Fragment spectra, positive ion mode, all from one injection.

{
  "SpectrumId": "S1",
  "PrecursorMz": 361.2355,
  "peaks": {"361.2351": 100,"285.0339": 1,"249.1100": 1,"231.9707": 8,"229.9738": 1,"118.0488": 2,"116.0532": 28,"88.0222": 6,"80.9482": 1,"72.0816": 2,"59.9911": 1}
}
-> The ion is C20H34NaO4+. Another ion of the same compound would help confirm this. Observed at 1763 s.

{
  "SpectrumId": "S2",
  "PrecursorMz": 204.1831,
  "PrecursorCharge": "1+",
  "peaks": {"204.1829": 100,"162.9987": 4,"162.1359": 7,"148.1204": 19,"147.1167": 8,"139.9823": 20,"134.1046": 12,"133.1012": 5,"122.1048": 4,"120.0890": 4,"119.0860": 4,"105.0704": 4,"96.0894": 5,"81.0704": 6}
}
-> Mass differences fit C3H6 to 162.1359, C4H8 to 148.1204. Observed at 1647 s.

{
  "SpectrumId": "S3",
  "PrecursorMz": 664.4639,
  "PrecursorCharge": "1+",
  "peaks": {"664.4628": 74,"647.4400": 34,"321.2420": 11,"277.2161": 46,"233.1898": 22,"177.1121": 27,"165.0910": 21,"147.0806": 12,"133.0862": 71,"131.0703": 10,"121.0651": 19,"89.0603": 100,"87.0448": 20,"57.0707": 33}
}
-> [M+NH4]+ of C34H62O11; best candidate, uncertain: Oxtoxynol-10, CC(C)(C)CC(C)(C)c1ccc(OCCOCCOCCOCCOCCOCCOCCOCCOCCOCCO)cc1. Likely class: Benzene and substituted derivatives. Observed at 1751 s.
Peak assignments: 57.0707 = C4H9+; 87.0448 = C4H7O2+; 89.0603 = C4H9O2+; 121.0651 = C8H9O+; 131.0703 = C6H11O3+; 133.0862 = C6H13O3+; 147.0806 = C10H11O+; 165.0910 = C10H13O2+; 177.1121 = C8H17O4+; 233.1898 = C16H25O+; 277.2161 = C18H29O2+; 664.4628 = C34H66NO11+ precursor
Candidates for C34H62O11 [M+NH4]+, with the chance of each: 0.59 Oxtoxynol-10, CC(C)(C)CC(C)(C)c1ccc(OCCOCCOCCOCCOCCOCCOCCOCCOCCOCCO)cc1; 0.06 CCCCCCCCc1ccc(OCCOCCOCCOCCOCCOCCOCCOCCOCCOCCO)cc1; 0.04 CCCCCC(C)(C)c1ccc(OCCOCCOCCOCCOCCOCCOCCOCCOCCOCCO)cc1; 0.03 CC(C)(C)c1ccc(OCCOCCOCCOCCOCCOCCOCCOCCOCCOCCO)c(C(C)(C)C)c1; 0.28 other

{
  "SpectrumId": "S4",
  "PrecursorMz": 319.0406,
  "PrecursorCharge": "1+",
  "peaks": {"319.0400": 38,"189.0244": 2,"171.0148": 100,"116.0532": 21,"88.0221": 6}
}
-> Ion formula probably C9H16N2NaO5S2+. Another ion of the same compound would help confirm this. Observed at 1665 s.
Peak assignments: 88.0221 = C3H6NS+; 116.0532 = C5H10NS+; 171.0148 = C4H11O3S2+; 319.0400 = C9H16N2NaO5S2+ precursor

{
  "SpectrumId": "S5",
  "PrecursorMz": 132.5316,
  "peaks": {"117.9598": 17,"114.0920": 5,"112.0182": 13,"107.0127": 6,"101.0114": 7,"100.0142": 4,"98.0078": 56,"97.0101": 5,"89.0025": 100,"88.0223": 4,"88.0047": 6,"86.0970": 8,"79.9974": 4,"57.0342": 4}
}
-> Not annotated. Observed at 1645 s.

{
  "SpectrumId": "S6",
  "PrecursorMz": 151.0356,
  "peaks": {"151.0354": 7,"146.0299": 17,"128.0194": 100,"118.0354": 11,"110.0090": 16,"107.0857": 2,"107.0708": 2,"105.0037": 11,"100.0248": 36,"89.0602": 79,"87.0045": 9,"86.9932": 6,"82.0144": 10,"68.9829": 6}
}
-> Reads as magnesium adduct ion (MgC5H7N2O2+). Observed at 1728 s.

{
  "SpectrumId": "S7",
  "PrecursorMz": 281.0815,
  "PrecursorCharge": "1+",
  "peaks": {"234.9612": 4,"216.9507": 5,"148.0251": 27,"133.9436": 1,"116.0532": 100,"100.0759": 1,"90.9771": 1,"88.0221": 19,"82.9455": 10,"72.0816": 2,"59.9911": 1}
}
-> [M+H]+ of C10H20N2OS3; a weak lead is S-(diethylcarbamothioylsulfanyl) N,N-diethylcarbamothioate, CCN(CC)C(=O)SSC(=S)N(CC)CC or something close to it. Observed at 1749 s.
Peak assignments: 88.0221 = C3H6NS+; 116.0532 = C5H10NS+; 148.0251 = C5H10NS2+
Candidates for C10H20N2OS3 [M+H]+, with the chance of each: 0.42 S-(diethylcarbamothioylsulfanyl) N,N-diethylcarbamothioate, CCN(CC)C(=O)SSC(=S)N(CC)CC; 0.58 other

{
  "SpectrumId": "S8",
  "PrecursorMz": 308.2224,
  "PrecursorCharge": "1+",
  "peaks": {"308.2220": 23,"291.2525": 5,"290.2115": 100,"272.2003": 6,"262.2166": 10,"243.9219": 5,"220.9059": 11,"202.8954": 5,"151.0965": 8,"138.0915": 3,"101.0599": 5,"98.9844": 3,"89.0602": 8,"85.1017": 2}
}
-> Ion C18H30NO3+, likely [M+H]+ of C18H29NO3; structure open. Observed at 1742 s.
Peak assignments: 101.0599 = C5H9O2+; 262.2166 = C17H28NO+; 290.2115 = C18H28NO2+; 308.2220 = C18H30NO3+ precursor

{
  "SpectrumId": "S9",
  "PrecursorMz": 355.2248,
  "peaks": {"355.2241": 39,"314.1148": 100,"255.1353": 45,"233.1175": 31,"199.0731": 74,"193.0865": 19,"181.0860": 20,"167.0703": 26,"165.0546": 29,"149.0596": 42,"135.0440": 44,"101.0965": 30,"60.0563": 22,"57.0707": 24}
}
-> Ion C16H36O6P+, likely [M+H]+ of C16H35O6P; structure open. Likely class: Organic phosphoric acids and derivatives. This scan alone may not settle the call. Observed at 1739 s.
Peak assignments: 57.0707 = C4H9+; 101.0965 = C6H13O+; 135.0440 = C8H7O2+; 149.0596 = C9H9O2+; 167.0703 = C9H11O3+; 181.0860 = C10H13O3+; 199.0731 = C6H16O5P+; 255.1353 = C10H24O5P+; 355.2241 = C16H36O6P+ precursor
Candidates for C16H35O6P [M+H]+, with the chance of each: 0.20 CCCCOCCOP(=O)(OCCCC)OCCOCCCC (in silico); 0.80 other

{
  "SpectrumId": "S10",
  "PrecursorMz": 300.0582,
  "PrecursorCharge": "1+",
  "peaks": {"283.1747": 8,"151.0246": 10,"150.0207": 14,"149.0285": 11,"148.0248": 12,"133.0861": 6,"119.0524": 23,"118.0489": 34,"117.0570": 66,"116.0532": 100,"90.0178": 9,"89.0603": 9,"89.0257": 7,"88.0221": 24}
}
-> By mass alone: 89.0603 C4H9O2+. Observed at 1671 s.

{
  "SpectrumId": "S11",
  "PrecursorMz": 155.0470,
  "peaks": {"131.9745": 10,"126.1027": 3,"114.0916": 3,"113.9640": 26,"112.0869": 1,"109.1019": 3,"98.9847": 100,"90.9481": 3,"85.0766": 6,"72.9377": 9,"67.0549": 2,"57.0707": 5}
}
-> [M+H]+ of C4H11O4P, probably Diethyl hydrogen phosphate, CCOP(=O)(O)OCC. Likely class: Organic phosphoric acids and derivatives. Observed at 1640 s.
Peak assignments: 57.0707 = C4H9+; 98.9847 = H4O4P+
Candidates for C4H11O4P [M+H]+, with the chance of each: 0.89 Diethyl hydrogen phosphate, CCOP(=O)(O)OCC; 0.11 other

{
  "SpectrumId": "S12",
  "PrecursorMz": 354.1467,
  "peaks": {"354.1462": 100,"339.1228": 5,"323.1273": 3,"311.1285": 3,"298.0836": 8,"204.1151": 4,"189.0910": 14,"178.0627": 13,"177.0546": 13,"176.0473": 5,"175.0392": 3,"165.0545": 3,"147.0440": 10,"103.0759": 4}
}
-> Reads as calcium adduct ion (CaC15H26N2O5+). Observed at 1680 s.

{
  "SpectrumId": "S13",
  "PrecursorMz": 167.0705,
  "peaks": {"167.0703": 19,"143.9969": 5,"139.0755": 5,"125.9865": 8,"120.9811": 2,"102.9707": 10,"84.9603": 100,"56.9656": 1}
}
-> The ion is C9H11O3+. Another ion of the same compound would help confirm this. Much of the strong signal is not assigned to this ion. Observed at 1649 s.

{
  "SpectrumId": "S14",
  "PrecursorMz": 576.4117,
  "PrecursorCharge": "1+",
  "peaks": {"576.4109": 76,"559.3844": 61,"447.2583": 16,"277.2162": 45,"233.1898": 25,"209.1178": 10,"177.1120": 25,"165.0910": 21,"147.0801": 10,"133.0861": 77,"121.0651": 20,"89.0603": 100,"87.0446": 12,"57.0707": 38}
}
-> [M+NH4]+ of C30H54O9; best candidate, uncertain: Anapoe-X-114, CC(C)(C)CC(C)(C)c1ccc(OCCOCCOCCOCCOCCOCCOCCOCCO)cc1. Observed at 1756 s.
Peak assignments: 57.0707 = C4H9+; 87.0446 = C4H7O2+; 89.0603 = C4H9O2+; 121.0651 = C8H9O+; 133.0861 = C6H13O3+; 147.0801 = C10H11O+; 165.0910 = C10H13O2+; 177.1120 = C8H17O4+; 209.1178 = C12H17O3+; 233.1898 = C16H25O+; 277.2162 = C18H29O2+; 559.3844 = C30H55O9+; 576.4109 = C30H58NO9+ precursor
Candidates for C30H54O9 [M+NH4]+, with the chance of each: 0.54 Anapoe-X-114, CC(C)(C)CC(C)(C)c1ccc(OCCOCCOCCOCCOCCOCCOCCOCCO)cc1; 0.11 CCCCCCCCc1ccc(OCCOCCOCCOCCOCCOCCOCCOCCO)cc1; 0.35 other

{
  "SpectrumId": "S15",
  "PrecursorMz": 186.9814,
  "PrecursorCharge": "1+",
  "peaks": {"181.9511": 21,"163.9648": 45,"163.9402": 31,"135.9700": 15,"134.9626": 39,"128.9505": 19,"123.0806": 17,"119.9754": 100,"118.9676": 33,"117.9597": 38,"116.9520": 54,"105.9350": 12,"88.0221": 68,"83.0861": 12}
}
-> Likely inorganic or metal-containing ion. Observed at 1658 s.

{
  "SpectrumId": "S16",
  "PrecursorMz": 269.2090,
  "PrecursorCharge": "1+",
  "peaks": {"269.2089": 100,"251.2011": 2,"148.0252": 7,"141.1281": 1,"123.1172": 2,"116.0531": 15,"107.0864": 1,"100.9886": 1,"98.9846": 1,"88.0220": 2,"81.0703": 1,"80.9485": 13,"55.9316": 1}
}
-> The ion is C14H30NaO3+. Another ion of the same compound would help confirm this. Observed at 1676 s.

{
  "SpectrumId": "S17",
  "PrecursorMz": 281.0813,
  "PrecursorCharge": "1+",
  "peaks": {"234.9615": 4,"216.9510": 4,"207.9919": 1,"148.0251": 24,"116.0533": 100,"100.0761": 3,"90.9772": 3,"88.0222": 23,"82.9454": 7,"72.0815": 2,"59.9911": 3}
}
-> [M+H]+ of C10H20N2OS3; a weak lead is S-(diethylcarbamothioylsulfanyl) N,N-diethylcarbamothioate, CCN(CC)C(=O)SSC(=S)N(CC)CC or something close to it. Observed at 1668 s.
Peak assignments: 88.0222 = C3H6NS+; 116.0533 = C5H10NS+; 148.0251 = C5H10NS2+
Candidates for C10H20N2OS3 [M+H]+, with the chance of each: 0.42 S-(diethylcarbamothioylsulfanyl) N,N-diethylcarbamothioate, CCN(CC)C(=O)SSC(=S)N(CC)CC; 0.58 other

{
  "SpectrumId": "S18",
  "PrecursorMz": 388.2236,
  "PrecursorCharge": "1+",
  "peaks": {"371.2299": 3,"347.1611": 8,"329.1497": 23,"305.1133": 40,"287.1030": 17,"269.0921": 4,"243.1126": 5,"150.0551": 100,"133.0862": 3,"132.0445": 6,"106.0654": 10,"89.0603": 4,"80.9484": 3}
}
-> Ion formula probably C21H30N3O4+. Observed at 1690 s.
Peak assignments: 106.0654 = C7H8N+; 132.0445 = C8H6NO+; 150.0551 = C8H8NO2+; 243.1126 = C14H15N2O2+; 287.1030 = C15H15N2O4+; 329.1497 = C18H21N2O4+

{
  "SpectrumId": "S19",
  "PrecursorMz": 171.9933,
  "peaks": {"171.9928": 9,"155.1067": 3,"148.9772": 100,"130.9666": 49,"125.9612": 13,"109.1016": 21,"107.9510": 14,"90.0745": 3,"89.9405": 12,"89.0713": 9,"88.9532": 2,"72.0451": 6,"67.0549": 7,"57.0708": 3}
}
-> Likely inorganic or metal-containing ion. Observed at 1758 s.

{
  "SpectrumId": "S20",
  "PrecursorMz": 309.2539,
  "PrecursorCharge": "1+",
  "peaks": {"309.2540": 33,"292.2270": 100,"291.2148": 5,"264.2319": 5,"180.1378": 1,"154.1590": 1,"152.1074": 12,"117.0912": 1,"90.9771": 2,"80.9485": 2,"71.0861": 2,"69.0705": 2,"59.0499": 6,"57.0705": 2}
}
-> Ion C18H33N2O2+, likely [M+H]+ of C18H32N2O2; structure open. Observed at 1738 s.
Peak assignments: 59.0499 = C3H7O+; 152.1074 = C9H14NO+; 264.2319 = C17H30NO+; 292.2270 = C18H30NO2+; 309.2540 = C18H33N2O2+ precursor

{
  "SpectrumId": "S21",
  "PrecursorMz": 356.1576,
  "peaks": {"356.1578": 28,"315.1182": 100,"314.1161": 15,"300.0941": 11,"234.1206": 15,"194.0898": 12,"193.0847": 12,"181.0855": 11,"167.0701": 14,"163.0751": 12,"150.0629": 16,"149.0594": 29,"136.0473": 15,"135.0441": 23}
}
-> The ion is C21H23O5+. What was isolated is the M+1 isotope of that ion. Observed at 1673 s.

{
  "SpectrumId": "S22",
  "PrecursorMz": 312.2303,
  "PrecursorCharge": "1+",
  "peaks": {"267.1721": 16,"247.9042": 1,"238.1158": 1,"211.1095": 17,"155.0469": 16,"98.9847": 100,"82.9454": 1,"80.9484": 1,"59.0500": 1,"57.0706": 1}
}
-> Ion C14H35NO4P+, likely [M+NH4]+ of C14H31O4P; structure open. Likely class: Organic phosphoric acids and derivatives. Observed at 1640 s.
Peak assignments: 98.9847 = H4O4P+; 155.0469 = C4H12O4P+; 211.1095 = C8H20O4P+; 267.1721 = C12H28O4P+
Candidates for C14H31O4P [M+NH4]+, with the chance of each: 0.11 dibutyl hexyl phosphate, CCCCCCOP(=O)(OCCCC)OCCCC; 0.04 butyl ethyl octyl phosphate, CCCCCCCCOP(=O)(OCC)OCCCC; 0.85 other

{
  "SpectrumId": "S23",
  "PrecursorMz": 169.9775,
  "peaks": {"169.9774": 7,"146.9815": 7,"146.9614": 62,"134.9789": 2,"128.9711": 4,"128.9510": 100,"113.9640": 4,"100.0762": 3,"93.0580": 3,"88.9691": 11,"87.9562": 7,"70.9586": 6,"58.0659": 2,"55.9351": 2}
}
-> Likely inorganic or metal-containing ion. Observed at 1658 s.

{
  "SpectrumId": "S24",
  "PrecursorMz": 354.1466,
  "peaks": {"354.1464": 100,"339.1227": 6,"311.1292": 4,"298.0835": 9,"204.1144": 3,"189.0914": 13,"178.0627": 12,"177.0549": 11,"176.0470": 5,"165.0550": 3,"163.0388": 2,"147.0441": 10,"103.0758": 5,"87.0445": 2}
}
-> Reads as calcium adduct ion (CaC15H26N2O5+). Observed at 1718 s.

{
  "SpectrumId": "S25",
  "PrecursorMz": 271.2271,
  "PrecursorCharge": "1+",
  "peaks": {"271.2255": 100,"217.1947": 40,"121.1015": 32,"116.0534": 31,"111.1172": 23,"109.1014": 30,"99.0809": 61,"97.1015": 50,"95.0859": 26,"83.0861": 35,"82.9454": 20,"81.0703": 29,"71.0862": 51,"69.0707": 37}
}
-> Mass differences fit 3 H2O to 217.1947. By mass alone: 111.1172 C8H15+, 109.1014 C8H13+, 99.0809 C6H11O+, 97.1015 C7H13+, 95.0859 C7H11+, 83.0861 C6H11+, 81.0703 C6H9+. Observed at 1748 s.

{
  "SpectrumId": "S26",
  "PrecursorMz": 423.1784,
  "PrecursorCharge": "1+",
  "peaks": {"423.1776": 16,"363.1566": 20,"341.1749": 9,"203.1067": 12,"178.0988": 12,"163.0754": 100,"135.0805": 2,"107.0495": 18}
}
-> Ion formula probably C23H28NaO6+. Another ion of the same compound would help confirm this. Observed at 1732 s.
Peak assignments: 107.0495 = C7H7O+; 163.0754 = C10H11O2+; 178.0988 = C11H14O2+•; 203.1067 = C13H15O2+; 341.1749 = C21H25O4+; 363.1566 = C21H24NaO4+; 423.1776 = C23H28NaO6+ precursor

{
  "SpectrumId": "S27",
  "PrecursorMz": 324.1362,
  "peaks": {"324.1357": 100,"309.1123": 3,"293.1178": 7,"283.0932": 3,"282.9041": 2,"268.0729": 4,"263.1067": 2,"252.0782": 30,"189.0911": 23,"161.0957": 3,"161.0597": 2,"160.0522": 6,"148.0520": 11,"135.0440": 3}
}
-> Reads as calcium adduct ion (CaC14H24N2O4+). Observed at 1710 s.

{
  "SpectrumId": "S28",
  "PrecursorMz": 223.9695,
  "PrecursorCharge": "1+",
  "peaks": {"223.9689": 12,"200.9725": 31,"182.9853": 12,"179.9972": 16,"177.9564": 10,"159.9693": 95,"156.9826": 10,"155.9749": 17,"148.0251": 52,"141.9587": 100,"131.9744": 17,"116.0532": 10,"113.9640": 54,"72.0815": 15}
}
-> Likely inorganic or metal-containing ion. Observed at 1667 s.

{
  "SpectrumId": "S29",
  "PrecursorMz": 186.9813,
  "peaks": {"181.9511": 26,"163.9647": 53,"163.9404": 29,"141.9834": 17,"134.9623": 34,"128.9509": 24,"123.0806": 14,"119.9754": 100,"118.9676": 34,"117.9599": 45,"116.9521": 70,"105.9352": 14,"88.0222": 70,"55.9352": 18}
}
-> Likely inorganic or metal-containing ion. Observed at 1690 s.

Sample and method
Source: Piper nigrum
Acquired on: Q Exactive
Material: leaf
Study: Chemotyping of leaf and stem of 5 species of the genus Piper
